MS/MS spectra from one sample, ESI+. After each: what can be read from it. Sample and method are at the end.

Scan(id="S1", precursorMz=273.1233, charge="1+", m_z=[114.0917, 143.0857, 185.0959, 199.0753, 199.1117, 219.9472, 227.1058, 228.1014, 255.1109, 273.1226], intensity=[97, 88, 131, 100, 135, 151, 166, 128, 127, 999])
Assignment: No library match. No formula scored well. Mass differences fit CH3NO to 228.1014. Small ions: 143.0857 C11H11+, 114.0917 C6H12NO+. Eluted at 2.6 min.

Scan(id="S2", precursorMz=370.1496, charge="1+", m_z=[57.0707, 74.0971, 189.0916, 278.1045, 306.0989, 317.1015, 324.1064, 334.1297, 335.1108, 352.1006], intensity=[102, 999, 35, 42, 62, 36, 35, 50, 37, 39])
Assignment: Tentative composition C17H24NO8+. (p = 0.81). Eluted at 2.7 min.
Peaks: 57.0707 C4H9+; 74.0971 C4H12N+; 306.0989 C15H16NO6+ (C2H8O2 lost); 334.1297 C17H20NO6+ (2 H2O lost)

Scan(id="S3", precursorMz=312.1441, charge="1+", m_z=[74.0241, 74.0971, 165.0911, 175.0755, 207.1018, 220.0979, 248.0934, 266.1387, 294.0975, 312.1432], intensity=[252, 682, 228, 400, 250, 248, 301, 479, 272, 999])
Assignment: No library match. No formula scored well. Mass differences fit CH2O2 to 266.1387. Small ions: 74.0971 C4H12N+, 74.0241 C2H4NO2+. Eluted at 2.8 min.

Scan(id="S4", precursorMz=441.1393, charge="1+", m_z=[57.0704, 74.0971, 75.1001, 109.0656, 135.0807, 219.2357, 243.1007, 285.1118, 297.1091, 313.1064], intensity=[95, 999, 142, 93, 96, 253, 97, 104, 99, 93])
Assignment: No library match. No formula scored well. Small ions: 135.0807 C9H11O+, 109.0656 C7H9O+, 74.0971 C4H12N+, 57.0704 C4H9+. Eluted at 2.8 min.

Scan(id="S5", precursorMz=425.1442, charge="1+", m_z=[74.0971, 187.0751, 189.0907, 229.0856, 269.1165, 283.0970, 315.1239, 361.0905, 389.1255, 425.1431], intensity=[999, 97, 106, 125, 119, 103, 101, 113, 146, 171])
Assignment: Tentative composition C20H25O10+. Another ion of the same compound would help confirm this. Some main peaks are unassigned, so the spectrum may be mixed. Eluted at 2.9 min.

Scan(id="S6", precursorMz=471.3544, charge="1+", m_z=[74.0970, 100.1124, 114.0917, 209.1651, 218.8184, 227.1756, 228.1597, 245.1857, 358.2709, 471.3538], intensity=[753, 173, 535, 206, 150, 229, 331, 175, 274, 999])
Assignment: [M+H]+ of C24H46N4O5; best candidate, uncertain: NCCCCCC(=O)NCCCCCC(=O)NCCCCCC(=O)NCCCCCC(=O)O. (p = 0.51). Eluted at 3.0 min.
Peaks: 74.0970 C4H12N+; 100.1124 C6H14N+; 114.0917 C6H12NO+; 209.1651 C12H21N2O+; 227.1756 C12H23N2O2+; 228.1597 C12H22NO3+; 358.2709 C18H36N3O4+; 471.3538 C24H47N4O5+ (precursor)
Chance of each structure for C24H46N4O5 [M+H]+: NCCCCCC(=O)NCCCCCC(=O)NCCCCCC(=O)NCCCCCC(=O)O (51%); none of these (49%)

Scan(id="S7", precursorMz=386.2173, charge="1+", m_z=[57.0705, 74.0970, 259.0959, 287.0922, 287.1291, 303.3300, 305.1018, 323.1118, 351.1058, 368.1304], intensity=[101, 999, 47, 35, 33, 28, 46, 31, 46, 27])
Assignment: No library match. Tentative formulas, best first: C19H32NO7+ 0.50. Small ions: 74.0970 C4H12N+, 57.0705 C4H9+. Eluted at 3.0 min.

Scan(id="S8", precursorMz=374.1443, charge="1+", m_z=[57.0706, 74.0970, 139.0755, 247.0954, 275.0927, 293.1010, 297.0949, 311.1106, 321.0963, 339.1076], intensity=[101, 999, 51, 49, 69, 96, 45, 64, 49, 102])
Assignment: Tentative composition C16H24NO9+. Another ion of the same compound would help confirm this. (p = 0.88). Eluted at 3.0 min.
Peaks: 57.0706 C4H9+; 74.0970 C4H12N+; 139.0755 C8H11O2+; 275.0927 C15H15O5+ (CH9NO4 lost); 339.1076 C16H19O8+ (H2O + NH3 lost)

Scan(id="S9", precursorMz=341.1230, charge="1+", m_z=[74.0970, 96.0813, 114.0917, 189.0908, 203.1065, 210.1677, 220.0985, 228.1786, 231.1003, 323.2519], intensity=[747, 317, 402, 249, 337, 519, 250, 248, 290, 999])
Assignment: Tentative composition C16H21O8+. Eluted at 3.1 min.

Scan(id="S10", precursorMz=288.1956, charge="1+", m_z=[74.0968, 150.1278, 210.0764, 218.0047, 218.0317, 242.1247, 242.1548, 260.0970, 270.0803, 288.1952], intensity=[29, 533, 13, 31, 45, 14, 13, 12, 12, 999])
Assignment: Composition C18H26NO2+; not identified further. A better scan would help confirm this. (p = 0.97). Eluted at 3.1 min.
Peaks: 74.0968 C4H12N+; 150.1278 C10H16N+; 288.1952 C18H26NO2+ (precursor)

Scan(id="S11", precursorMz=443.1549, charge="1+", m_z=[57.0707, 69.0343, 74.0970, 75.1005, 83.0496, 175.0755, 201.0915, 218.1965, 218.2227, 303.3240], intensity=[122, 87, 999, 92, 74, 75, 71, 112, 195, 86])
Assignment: Tentative composition C20H27O11+. Another ion of the same compound would help confirm this. Some main peaks are unassigned, so the spectrum may be mixed. Eluted at 3.1 min.

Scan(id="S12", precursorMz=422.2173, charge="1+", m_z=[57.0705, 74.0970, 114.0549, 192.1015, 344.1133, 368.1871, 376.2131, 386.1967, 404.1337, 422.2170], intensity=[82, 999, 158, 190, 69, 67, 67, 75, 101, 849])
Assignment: C22H32NO7+; most likely C22H31NO7 as [M+H]+. No structure assigned. (p = 0.75). Eluted at 3.1 min.
Peaks: 57.0705 C4H9+; 74.0970 C4H12N+; 114.0549 C5H8NO2+; 368.1871 C22H26NO4+ (3 H2O lost); 376.2131 C21H30NO5+ (CH2O2 lost); 386.1967 C22H28NO5+ (2 H2O lost); 422.2170 C22H32NO7+ (precursor)

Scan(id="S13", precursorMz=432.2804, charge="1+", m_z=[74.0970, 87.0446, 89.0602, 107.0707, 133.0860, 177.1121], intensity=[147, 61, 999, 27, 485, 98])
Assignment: Likely Nonaethylene glycol, OCCOCCOCCOCCOCCOCCOCCOCCOCCO (C18H38O10, [M+NH4]+). Likely class: Organooxygen compounds. (p = 0.86). Eluted at 3.1 min.
Peaks: 87.0446 C4H7O2+; 89.0602 C4H9O2+ (*CCOCCO); 133.0860 C6H13O3+ (*CCOCCOCCO); 177.1121 C8H17O4+ (*CCOCCOCCOCCO)
Chance of each structure for C18H38O10 [M+NH4]+: Nonaethylene glycol, OCCOCCOCCOCCOCCOCCOCCOCCOCCO (86%); none of these (14%)

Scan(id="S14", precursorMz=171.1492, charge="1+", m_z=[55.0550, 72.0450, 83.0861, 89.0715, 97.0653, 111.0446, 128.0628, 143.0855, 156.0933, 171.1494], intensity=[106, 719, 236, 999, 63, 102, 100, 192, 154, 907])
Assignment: [M+H]+ of C9H18N2O; best candidate, uncertain: 3-Cyclohexyl-1,1-dimethylurea, CN(C)C(=O)NC1CCCCC1. (p = 0.53). Eluted at 3.1 min.
Peaks: 55.0550 C4H7+; 72.0450 C3H6NO+ (C6H13N lost); 83.0861 C6H11+ (C3H8N2O lost); 89.0715 C3H9N2O+ (C6H10 lost); 97.0653 C6H9O+ (C3H10N2 lost); 171.1494 C9H19N2O+ (precursor)
Chance of each structure for C9H18N2O [M+H]+: 3-Cyclohexyl-1,1-dimethylurea, CN(C)C(=O)NC1CCCCC1 (53%); none of these (47%)

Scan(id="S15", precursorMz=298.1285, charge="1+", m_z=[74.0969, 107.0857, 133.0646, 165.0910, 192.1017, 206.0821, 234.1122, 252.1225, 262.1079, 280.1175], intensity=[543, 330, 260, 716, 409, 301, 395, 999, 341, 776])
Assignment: Composition C14H20NO6+; not identified further. (p = 0.98). Eluted at 3.2 min.
Peaks: 74.0969 C4H12N+; 107.0857 C8H11+; 133.0646 C9H9O+; 165.0910 C10H13O2+; 192.1017 C11H14NO2+; 206.0821 C11H12NO3+ (C3H8O3 lost); 262.1079 C14H16NO4+ (2 H2O lost)

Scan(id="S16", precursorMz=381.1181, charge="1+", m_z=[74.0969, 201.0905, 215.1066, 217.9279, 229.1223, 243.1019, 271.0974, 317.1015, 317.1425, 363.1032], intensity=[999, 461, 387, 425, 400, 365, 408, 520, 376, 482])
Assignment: C18H21O9+; most likely C18H20O9 as [M+H]+. No structure assigned. (p = 0.85). Eluted at 3.2 min.
Peaks: 215.1066 C14H15O2+; 229.1223 C15H17O2+; 243.1019 C15H15O3+; 271.0974 C16H15O4+

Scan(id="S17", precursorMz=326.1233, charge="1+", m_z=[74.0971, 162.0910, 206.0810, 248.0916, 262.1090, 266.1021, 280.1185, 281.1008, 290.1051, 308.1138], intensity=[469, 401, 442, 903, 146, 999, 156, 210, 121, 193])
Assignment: C15H20NO7+; most likely C15H19NO7 as [M+H]+. No structure assigned. (p = 0.85). Eluted at 3.2 min.
Peaks: 74.0971 C4H12N+; 162.0910 C10H12NO+; 206.0810 C11H12NO3+; 248.0916 C13H14NO4+ (C2H6O3 lost); 262.1090 C14H16NO4+ (CH2O2 + H2O lost); 280.1185 C14H18NO5+ (CH2O2 lost); 308.1138 C15H18NO6+ (H2O lost)

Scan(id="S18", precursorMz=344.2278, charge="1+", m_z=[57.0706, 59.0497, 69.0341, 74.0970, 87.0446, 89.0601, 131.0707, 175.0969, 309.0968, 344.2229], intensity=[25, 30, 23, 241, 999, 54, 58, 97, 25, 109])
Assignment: Tentative composition C14H34NO8+. (p = 0.65). Eluted at 3.2 min.
Peaks: 87.0446 C4H7O2+; 89.0601 C4H9O2+; 131.0707 C6H11O3+; 175.0969 C8H15O4+

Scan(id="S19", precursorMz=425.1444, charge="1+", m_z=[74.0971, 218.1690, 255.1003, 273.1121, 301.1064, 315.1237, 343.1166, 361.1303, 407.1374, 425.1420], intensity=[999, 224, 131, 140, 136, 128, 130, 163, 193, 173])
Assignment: Tentative composition C20H25O10+. Eluted at 3.3 min.

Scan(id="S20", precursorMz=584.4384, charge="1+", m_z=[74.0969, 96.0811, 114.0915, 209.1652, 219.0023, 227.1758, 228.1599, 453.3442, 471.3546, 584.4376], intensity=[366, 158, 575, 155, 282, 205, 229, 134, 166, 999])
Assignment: Likely NCCCCCC(=O)NCCCCCC(=O)NCCCCCC(=O)NCCCCCC(=O)NCCCCCC(=O)O (C30H57N5O6, [M+H]+). Likely class: Fatty Acyls. (p = 0.77). Eluted at 3.4 min.
Peaks: 74.0969 C4H12N+ (*CCCCN); 96.0811 C6H10N+; 114.0915 C6H12NO+ (*C(=O)CCCCCN); 209.1652 C12H21N2O+; 227.1758 C12H23N2O2+ (*C(=O)CCCCCNC(=O)CCCCCN); 228.1599 C12H22NO3+ (*CCCCCC(=O)NCCCCCC(=O)O); 453.3442 C24H45N4O4+ (*C(=O)CCCCCNC(=O)CCCCCNC(=O)CCCCCNC(=O)CCCCCN); 471.3546 C24H47N4O5+ (*NCCCCCC(=O)NCCCCCC(=O)NCCCCCC(=O)NCCCCCC(=O)O); 584.4376 C30H58N5O6+ (precursor)
Chance of each structure for C30H57N5O6 [M+H]+: NCCCCCC(=O)NCCCCCC(=O)NCCCCCC(=O)NCCCCCC(=O)NCCCCCC(=O)O (77%); none of these (23%)

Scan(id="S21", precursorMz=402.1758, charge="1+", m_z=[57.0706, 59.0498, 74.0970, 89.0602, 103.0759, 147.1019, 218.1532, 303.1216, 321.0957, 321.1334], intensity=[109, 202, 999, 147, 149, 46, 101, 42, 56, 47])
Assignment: Tentative composition C18H28NO9+. A better scan would help confirm this. (p = 0.78). Eluted at 3.4 min.
Peaks: 57.0706 C4H9+; 59.0498 C3H7O+; 89.0602 C4H9O2+; 103.0759 C5H11O2+; 147.1019 C7H15O3+; 321.1334 C17H21O6+ (CH7NO3 lost)

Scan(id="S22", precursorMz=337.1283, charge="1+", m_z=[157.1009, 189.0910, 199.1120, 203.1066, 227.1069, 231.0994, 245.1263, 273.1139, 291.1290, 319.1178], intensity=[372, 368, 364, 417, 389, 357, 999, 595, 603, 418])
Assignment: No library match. No formula scored well. Mass differences fit H2O to 319.1178, CH2O2 + H2O to 273.1139. Eluted at 3.6 min.

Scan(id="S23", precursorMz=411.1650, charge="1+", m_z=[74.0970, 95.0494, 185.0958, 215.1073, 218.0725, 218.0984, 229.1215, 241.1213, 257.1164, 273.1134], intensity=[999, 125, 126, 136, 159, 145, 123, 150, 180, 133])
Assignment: Composition C20H27O9+; not identified further. A better scan would help confirm this. Eluted at 3.6 min.

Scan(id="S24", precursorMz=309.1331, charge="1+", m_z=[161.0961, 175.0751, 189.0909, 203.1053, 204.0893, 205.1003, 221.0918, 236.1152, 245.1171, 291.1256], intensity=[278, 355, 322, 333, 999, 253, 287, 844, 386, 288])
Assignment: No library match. No formula scored well. Mass differences fit CH2O2 + H2O to 245.1171. Eluted at 3.6 min.

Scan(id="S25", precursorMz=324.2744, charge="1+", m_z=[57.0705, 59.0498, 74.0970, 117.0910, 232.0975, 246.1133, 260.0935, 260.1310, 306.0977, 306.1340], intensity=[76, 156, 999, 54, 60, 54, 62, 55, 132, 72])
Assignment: Tentative composition C16H38NO5+. (p = 0.57). Eluted at 3.6 min.
Peaks: 57.0705 C4H9+; 59.0498 C3H7O+; 117.0910 C6H13O2+

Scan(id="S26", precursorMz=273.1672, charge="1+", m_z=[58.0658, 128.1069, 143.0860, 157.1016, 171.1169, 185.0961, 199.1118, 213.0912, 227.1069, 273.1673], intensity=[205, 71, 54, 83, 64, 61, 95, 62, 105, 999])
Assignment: Composition C12H26NaO5+; not identified further. Another ion of the same compound would help confirm this. Eluted at 3.6 min.

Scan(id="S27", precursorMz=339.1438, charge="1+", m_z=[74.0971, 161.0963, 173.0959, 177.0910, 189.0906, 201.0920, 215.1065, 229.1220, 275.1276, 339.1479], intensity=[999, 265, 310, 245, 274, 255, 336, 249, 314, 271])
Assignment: C17H23O7+; most likely C17H22O7 as [M+H]+. No structure assigned. (p = 0.93). Eluted at 3.7 min.
Peaks: 161.0963 C11H13O+; 173.0959 C12H13O+; 177.0910 C11H13O2+; 201.0920 C13H13O2+; 215.1065 C14H15O2+; 339.1479 C17H23O7+ (precursor)

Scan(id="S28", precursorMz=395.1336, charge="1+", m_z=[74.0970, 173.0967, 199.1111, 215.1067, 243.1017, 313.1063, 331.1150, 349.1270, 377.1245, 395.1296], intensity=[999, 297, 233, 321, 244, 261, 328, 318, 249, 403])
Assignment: C19H23O9+; most likely C19H22O9 as [M+H]+. No structure assigned. Eluted at 3.7 min.

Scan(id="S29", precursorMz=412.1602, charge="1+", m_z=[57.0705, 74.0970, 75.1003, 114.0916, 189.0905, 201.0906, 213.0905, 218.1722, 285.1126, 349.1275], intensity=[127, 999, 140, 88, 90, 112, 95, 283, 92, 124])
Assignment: Tentative composition C19H26NO9+. (p = 0.58). Eluted at 3.7 min.
Peaks: 57.0705 C4H9+; 285.1126 C17H17O4+

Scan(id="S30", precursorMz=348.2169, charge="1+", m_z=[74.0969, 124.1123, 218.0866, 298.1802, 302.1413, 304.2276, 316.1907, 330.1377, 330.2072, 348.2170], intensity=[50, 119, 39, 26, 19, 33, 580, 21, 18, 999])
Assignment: C20H30NO4+; most likely C20H29NO4 as [M+H]+. No structure assigned. Eluted at 3.8 min.

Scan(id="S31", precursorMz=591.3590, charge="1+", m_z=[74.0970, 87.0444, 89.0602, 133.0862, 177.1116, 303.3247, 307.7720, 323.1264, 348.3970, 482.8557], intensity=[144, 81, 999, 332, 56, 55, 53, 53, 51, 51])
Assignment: [M+H]+ of C26H54O14; best candidate, uncertain: HO-PEG13-OH, OCCOCCOCCOCCOCCOCCOCCOCCOCCOCCOCCOCCOCCO. Another ion of the same compound would help confirm this. (p = 0.57). Eluted at 3.9 min.
Peaks: 87.0444 C4H7O2+; 89.0602 C4H9O2+; 133.0862 C6H13O3+

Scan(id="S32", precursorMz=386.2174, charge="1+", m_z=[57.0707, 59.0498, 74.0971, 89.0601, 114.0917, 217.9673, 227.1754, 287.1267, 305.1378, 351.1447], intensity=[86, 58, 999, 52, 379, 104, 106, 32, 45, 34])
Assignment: Tentative composition C19H32NO7+. Another ion of the same compound would help confirm this. (p = 0.77). Eluted at 3.9 min.
Peaks: 57.0707 C4H9+; 59.0498 C3H7O+; 74.0971 C4H12N+; 89.0601 C4H9O2+; 114.0917 C6H12NO+

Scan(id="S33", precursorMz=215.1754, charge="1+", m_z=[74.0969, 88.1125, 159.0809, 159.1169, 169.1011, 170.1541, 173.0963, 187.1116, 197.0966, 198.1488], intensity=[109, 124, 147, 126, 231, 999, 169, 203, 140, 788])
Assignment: C11H23N2O2+; most likely C11H22N2O2 as [M+H]+. No structure assigned. Likely class: Fatty Acyls. A better scan would help confirm this. (p = 0.92). Eluted at 4.0 min.
Peaks: 74.0969 C4H12N+; 88.1125 C5H14N+; 170.1541 C10H20NO+ (CH3NO lost); 198.1488 C11H20NO2+ (NH3 lost)
Chance of each structure for C11H22N2O2 [M+H]+: N'-pentylhexanediamide, CCCCCNC(=O)CCCCC(N)=O (47%); N'-(3-methylbutyl)hexanediamide, CC(C)CCNC(=O)CCCCC(N)=O (8%); none of these (45%)

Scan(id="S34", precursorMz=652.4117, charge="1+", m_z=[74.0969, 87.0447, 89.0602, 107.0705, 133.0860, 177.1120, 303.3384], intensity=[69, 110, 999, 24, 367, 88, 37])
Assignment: Likely HO-PEG14-OH, OCCOCCOCCOCCOCCOCCOCCOCCOCCOCCOCCOCCOCCOCCO (C28H58O15, [M+NH4]+). Likely class: Organooxygen compounds. (p = 0.86). Eluted at 4.1 min.
Peaks: 87.0447 C4H7O2+; 89.0602 C4H9O2+ (*CCOCCO); 133.0860 C6H13O3+ (*CCOCCOCCO); 177.1120 C8H17O4+ (*CCOCCOCCOCCO)
Chance of each structure for C28H58O15 [M+NH4]+: HO-PEG14-OH, OCCOCCOCCOCCOCCOCCOCCOCCOCCOCCOCCOCCOCCOCCO (86%); none of these (14%)

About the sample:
Source given for the study: environmental samples
MS platform: Q Exactive
Study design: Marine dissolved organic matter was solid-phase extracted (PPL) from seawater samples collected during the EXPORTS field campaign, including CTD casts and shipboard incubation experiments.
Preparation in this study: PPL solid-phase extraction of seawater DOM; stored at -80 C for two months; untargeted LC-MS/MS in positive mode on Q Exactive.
This injection: setting: CTD cast seawater; method: LC-MS/MS positive mode, Q Exactive; material: seawater dissolved organic matter (PPL extract)
Data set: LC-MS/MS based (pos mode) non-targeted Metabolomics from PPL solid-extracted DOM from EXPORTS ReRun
